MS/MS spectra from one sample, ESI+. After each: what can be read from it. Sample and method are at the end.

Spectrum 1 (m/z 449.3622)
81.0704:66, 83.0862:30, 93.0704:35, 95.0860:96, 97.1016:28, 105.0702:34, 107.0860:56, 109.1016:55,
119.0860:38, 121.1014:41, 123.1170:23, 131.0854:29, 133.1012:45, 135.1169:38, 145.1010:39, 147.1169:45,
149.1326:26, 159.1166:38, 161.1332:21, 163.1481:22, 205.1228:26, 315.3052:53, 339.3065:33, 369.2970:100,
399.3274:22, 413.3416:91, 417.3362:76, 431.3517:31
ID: Composition C28H49O4+; not identified further. It comes off at 735 s.
Annotated peaks: 413.3416 C28H45O2+ (loss of 2 H2O) | 399.3274 C27H43O2+ (loss of CH6O2) | 339.3065 C25H39+ | 315.3052 C23H39+ | 205.1228 C13H17O2+ | 163.1481 C12H19+ | 161.1332 C12H17+ | 159.1166 C12H15+ | 149.1326 C11H17+ | 147.1169 C11H15+ | 145.1010 C11H13+ | 135.1169 C10H15+ | 131.0854 C10H11+ | 123.1170 C9H15+ | 121.1014 C9H13+ | 119.0860 C9H11+ | 109.1016 C8H13+ | 107.0860 C8H11+ | 105.0702 C8H9+ | 97.1016 C7H13+ | 95.0860 C7H11+ | 93.0704 C7H9+ | 83.0862 C6H11+ | 81.0704 C6H9+

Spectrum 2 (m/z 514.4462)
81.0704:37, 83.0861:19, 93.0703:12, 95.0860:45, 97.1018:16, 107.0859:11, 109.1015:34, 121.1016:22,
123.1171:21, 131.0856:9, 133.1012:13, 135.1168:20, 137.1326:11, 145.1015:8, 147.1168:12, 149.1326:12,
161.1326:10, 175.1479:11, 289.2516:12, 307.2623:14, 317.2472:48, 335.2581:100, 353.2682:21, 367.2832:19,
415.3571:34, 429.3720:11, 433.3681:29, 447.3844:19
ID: Likely formula C30H56O5 ([M+NH4]+, ion C30H60NO5+). It comes off at 738 s.
Annotated peaks: 447.3844 C29H51O3+ (loss of CH9NO2) | 433.3681 C28H49O3+ (loss of C2H11NO2) | 415.3571 C28H47O2+ (loss of C2H13NO3) | 175.1479 C13H19+ | 161.1326 C12H17+ | 149.1326 C11H17+ | 147.1168 C11H15+ | 145.1015 C11H13+ | 137.1326 C10H17+ | 135.1168 C10H15+ | 131.0856 C10H11+ | 123.1171 C9H15+ | 121.1016 C9H13+ | 109.1015 C8H13+ | 107.0859 C8H11+ | 97.1018 C7H13+ | 95.0860 C7H11+ | 93.0703 C7H9+ | 83.0861 C6H11+ | 81.0704 C6H9+

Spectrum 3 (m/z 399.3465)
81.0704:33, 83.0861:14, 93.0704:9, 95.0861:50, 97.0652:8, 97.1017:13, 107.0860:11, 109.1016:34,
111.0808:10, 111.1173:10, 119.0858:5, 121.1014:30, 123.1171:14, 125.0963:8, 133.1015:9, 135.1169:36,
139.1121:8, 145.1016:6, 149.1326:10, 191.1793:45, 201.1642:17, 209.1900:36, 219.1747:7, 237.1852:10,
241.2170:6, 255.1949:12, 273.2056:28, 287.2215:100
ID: Likely formula C24H46O4 ([M+H]+, ion C24H47O4+). It comes off at 742 s.
Annotated peaks: 241.2170 C15H29O2+ | 219.1747 C15H23O+ | 209.1900 C14H25O+ | 201.1642 C15H21+ | 191.1793 C14H23+ | 149.1326 C11H17+ | 145.1016 C11H13+ | 139.1121 C9H15O+ | 135.1169 C10H15+ | 125.0963 C8H13O+ | 123.1171 C9H15+ | 121.1014 C9H13+ | 119.0858 C9H11+ | 111.1173 C8H15+ | 111.0808 C7H11O+ | 109.1016 C8H13+ | 107.0860 C8H11+ | 97.1017 C7H13+ | 97.0652 C6H9O+ | 95.0861 C7H11+ | 93.0704 C7H9+ | 83.0861 C6H11+ | 81.0704 C6H9+

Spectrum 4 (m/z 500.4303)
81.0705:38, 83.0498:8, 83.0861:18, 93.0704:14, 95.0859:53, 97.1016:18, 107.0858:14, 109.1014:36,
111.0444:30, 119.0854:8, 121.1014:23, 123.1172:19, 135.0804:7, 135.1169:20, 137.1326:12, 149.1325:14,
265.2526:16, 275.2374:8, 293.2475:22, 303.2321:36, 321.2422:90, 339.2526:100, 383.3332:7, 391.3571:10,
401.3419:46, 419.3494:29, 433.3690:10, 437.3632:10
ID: Low-mass fragments fit 149.1325 C11H17+, 137.1326 C10H17+, 135.1169 C10H15+, 135.0804 C9H11O+, 123.1172 C9H15+, 121.1014 C9H13+, 119.0854 C9H11+, 111.0444 C6H7O2+, 109.1014 C8H13+, 107.0858 C8H11+, 97.1016 C7H13+, 95.0859 C7H11+, 93.0704 C7H9+, 83.0861 C6H11+, 83.0498 C5H7O+, 81.0705 C6H9+. No confident formula. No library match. It comes off at 751 s.

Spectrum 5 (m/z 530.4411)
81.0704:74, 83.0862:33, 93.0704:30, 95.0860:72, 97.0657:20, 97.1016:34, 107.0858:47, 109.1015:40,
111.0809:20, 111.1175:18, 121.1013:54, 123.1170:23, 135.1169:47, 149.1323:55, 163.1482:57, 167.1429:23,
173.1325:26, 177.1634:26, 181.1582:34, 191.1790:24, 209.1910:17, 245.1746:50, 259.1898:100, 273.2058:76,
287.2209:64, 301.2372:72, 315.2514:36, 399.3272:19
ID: Likely formula C30H56O6 ([M+NH4]+, ion C30H60NO6+). It comes off at 752 s.
Annotated peaks: 399.3272 C27H43O2+ | 301.2372 C17H33O4+ | 245.1746 C13H25O4+ | 209.1910 C14H25O+ | 191.1790 C14H23+ | 177.1634 C13H21+ | 173.1325 C13H17+ | 167.1429 C11H19O+ | 163.1482 C12H19+ | 149.1323 C11H17+ | 135.1169 C10H15+ | 123.1170 C9H15+ | 121.1013 C9H13+ | 111.1175 C8H15+ | 111.0809 C7H11O+ | 109.1015 C8H13+ | 107.0858 C8H11+ | 97.1016 C7H13+ | 97.0657 C6H9O+ | 95.0860 C7H11+ | 93.0704 C7H9+ | 83.0862 C6H11+ | 81.0704 C6H9+

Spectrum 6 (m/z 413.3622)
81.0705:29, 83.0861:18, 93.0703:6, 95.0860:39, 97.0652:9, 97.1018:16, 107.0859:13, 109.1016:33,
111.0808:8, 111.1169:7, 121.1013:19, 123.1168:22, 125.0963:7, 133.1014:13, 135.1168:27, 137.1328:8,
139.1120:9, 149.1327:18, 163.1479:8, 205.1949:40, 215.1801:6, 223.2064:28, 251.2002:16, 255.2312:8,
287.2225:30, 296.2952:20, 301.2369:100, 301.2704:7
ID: Likely formula C25H48O4 ([M+H]+, ion C25H49O4+). It comes off at 765 s.
Annotated peaks: 287.2225 C16H31O4+ | 223.2064 C15H27O+ | 215.1801 C16H23+ | 205.1949 C15H25+ | 163.1479 C12H19+ | 149.1327 C11H17+ | 139.1120 C9H15O+ | 137.1328 C10H17+ | 135.1168 C10H15+ | 125.0963 C8H13O+ | 123.1168 C9H15+ | 121.1013 C9H13+ | 111.1169 C8H15+ | 111.0808 C7H11O+ | 109.1016 C8H13+ | 107.0859 C8H11+ | 97.1018 C7H13+ | 97.0652 C6H9O+ | 95.0860 C7H11+ | 93.0703 C7H9+ | 83.0861 C6H11+ | 81.0705 C6H9+

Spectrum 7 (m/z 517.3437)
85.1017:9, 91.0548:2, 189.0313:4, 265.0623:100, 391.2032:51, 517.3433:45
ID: Best ion formula, uncertain: C31H50O4P+. Likely class: Organic phosphoric acids and derivatives. It comes off at 767 s.
Annotated peaks: 517.3433 C31H50O4P+ precursor | 265.0623 C13H14O4P+ | 85.1017 C6H13+

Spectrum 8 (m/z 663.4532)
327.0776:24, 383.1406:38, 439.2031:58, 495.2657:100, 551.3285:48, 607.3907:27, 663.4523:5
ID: Composition C42H64O4P+; not identified further. It comes off at 768 s.

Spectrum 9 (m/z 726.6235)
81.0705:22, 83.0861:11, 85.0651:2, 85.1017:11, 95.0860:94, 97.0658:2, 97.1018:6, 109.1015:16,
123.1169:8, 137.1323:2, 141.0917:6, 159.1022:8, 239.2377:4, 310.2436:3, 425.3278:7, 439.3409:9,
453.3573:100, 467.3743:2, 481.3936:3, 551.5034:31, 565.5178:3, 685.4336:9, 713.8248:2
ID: Composition C43H84NO7+; not identified further. Likely class: Glycerolipids. It comes off at 769 s.
Annotated peaks: 551.5034 C35H67O4+ | 425.3278 C25H45O5+ | 159.1022 C8H15O3+ | 141.0917 C8H13O2+ | 123.1169 C9H15+ | 109.1015 C8H13+ | 97.1018 C7H13+ | 95.0860 C7H11+ | 85.1017 C6H13+ | 83.0861 C6H11+ | 81.0705 C6H9+

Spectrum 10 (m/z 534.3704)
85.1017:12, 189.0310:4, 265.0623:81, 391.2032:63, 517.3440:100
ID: Best ion formula, uncertain: C31H53NO4P+. Likely class: Organic phosphoric acids and derivatives. It comes off at 770 s.
Annotated peaks: 391.2032 C22H32O4P+ | 265.0623 C13H14O4P+ | 85.1017 C6H13+

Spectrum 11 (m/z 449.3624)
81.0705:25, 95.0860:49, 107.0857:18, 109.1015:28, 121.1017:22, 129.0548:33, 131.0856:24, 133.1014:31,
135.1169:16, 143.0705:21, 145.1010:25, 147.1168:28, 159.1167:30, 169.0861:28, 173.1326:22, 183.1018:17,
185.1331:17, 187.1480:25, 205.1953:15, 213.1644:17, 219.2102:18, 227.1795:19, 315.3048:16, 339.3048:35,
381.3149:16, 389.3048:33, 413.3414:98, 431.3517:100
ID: Composition C28H49O4+; not identified further. It comes off at 772 s.
Annotated peaks: 413.3414 C28H45O2+ (loss of 2 H2O) | 339.3048 C25H39+ | 315.3048 C23H39+ | 227.1795 C17H23+ | 213.1644 C16H21+ | 205.1953 C15H25+ | 187.1480 C14H19+ | 185.1331 C14H17+ | 183.1018 C10H15O3+ | 173.1326 C13H17+ | 169.0861 C9H13O3+ | 159.1167 C12H15+ | 147.1168 C11H15+ | 145.1010 C11H13+ | 143.0705 C7H11O3+ | 135.1169 C10H15+ | 131.0856 C10H11+ | 129.0548 C6H9O3+ | 121.1017 C9H13+ | 109.1015 C8H13+ | 107.0857 C8H11+ | 95.0860 C7H11+ | 81.0705 C6H9+

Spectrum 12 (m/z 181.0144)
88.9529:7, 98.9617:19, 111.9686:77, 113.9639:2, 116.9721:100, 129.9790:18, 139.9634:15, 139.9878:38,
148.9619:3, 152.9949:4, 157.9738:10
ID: Reads as inorganic or metal-containing ion. It comes off at 786 s.

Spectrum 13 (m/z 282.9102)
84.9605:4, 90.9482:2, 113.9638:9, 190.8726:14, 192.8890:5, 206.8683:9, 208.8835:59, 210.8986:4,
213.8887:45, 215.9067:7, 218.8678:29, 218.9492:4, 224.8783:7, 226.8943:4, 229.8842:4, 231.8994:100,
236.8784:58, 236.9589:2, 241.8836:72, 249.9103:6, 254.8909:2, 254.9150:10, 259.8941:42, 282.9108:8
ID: Reads as inorganic or metal-containing ion. It comes off at 787 s.

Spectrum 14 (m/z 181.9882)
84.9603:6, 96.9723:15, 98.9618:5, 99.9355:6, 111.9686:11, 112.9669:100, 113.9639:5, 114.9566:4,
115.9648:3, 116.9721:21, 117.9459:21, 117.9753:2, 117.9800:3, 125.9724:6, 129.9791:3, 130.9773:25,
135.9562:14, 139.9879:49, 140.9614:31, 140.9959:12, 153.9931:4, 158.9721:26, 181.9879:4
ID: Reads as inorganic or metal-containing ion. It comes off at 788 s.

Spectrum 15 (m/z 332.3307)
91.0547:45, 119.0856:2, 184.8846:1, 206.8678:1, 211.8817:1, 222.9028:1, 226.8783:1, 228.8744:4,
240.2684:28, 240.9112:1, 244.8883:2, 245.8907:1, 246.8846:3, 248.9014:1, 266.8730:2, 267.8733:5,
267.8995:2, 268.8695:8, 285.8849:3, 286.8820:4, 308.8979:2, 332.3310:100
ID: [M]+ of C23H42N: Benzyl-dimethyl-tetradecylammonium, CCCCCCCCCCCCCC[N+](C)(C)Cc1ccccc1, or an isomer much like it. Likely class: Benzene and substituted derivatives. This scan alone may not settle the call. It comes off at 790 s.
Annotated peaks: 332.3310 C23H42N+ precursor | 240.2684 C16H34N+ (loss of C7H8) | 91.0547 C7H7+
Ranked candidates for C23H42N [M]+: 0.91 Benzyl-dimethyl-tetradecylammonium, CCCCCCCCCCCCCC[N+](C)(C)Cc1ccccc1 | 0.09 other

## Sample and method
Source given for the study: environmental samples
MS platform: Q Exactive
Time: 20 h
Storage ph: 2
Material: seawater extracted on PPL resin
Setting: coastal seawater pier
Treatment: xenobiotic mix spike
Dose: 0 ng
Data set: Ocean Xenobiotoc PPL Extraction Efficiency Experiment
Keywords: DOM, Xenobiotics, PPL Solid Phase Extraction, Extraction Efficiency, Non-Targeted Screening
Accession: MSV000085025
